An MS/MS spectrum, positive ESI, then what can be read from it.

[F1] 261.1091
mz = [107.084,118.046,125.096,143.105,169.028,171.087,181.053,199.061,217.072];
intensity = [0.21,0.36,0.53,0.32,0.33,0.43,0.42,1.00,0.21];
No annotation. Eluted at 1.1 min.

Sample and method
Organism or sample type: Homo sapiens
MS platform: maXis
Study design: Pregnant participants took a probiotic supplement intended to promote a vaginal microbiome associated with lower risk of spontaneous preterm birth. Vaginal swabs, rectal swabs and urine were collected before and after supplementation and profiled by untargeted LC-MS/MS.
Clinical group: pregnant
Treatment: after probiotic supplement
Method: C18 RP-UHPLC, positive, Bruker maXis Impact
Material: rectal swab
Study: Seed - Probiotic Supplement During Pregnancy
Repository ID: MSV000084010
